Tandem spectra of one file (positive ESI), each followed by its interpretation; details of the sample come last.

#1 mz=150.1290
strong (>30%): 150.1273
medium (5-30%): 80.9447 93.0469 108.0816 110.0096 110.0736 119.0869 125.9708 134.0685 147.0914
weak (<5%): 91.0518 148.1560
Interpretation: Best ion formula, uncertain: C10H16N+. A better scan would help confirm this. Retention 597 s.

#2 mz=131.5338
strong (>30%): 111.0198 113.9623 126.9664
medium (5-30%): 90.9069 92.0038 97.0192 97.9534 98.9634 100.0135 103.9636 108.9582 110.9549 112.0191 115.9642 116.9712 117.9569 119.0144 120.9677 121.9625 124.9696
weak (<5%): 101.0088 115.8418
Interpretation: Reads as inorganic or metal-containing ion. A better scan would help confirm this. (p = 0.74). Retention 599 s.

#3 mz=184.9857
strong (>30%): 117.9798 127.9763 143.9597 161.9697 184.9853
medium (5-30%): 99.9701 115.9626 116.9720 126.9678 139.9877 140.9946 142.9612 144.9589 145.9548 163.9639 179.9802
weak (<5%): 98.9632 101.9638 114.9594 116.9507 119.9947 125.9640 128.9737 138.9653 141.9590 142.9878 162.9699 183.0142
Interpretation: Reads as inorganic or metal-containing ion. (p = 0.80). Retention 598 s.

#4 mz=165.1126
strong (>30%): 165.1122 [C8H13N4+ (precursor)]
medium (5-30%): 148.0868 [C8H10N3+ (NH3 lost)]
weak (<5%): 84.0586 94.0700 95.0606 [C5H7N2+ (C3H6N2 lost)] 106.0605 109.0728 120.0628 120.0806 122.0869 123.0919 [C7H11N2+ (CH2N2 lost)] 124.0855 [C6H10N3+ (C2H3N lost)] 125.0836 [C5H9N4+ (C3H4 lost)]
Interpretation: Best ion formula, uncertain: C8H13N4+. (p = 0.64). Retention 597 s.

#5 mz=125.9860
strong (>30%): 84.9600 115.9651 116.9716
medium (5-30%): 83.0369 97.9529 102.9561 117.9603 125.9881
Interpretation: Reads as inorganic or metal-containing ion. (p = 0.80). Retention 600 s.

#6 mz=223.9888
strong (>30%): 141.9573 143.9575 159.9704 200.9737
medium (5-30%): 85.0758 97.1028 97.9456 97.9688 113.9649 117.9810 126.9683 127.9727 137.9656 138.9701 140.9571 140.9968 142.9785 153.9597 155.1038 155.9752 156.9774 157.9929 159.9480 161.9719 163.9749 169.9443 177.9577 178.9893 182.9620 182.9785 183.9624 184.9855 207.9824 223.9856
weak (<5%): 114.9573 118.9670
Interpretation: Reads as inorganic or metal-containing ion. A better scan would help confirm this. (p = 0.78). Retention 598 s.

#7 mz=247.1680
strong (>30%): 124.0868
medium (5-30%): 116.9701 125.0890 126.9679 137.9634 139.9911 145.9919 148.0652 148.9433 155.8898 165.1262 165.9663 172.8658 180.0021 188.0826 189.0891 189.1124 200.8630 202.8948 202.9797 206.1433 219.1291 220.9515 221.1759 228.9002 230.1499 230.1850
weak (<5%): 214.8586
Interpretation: Composition C12H19N6+; not identified further. A better scan would help confirm this. Retention 598 s.

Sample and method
Organism or sample type: Homo sapiens
Acquired on: maXis
Preparation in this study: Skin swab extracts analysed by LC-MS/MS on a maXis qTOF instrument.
Sample: material: skin swab extract
Title: skin swabs
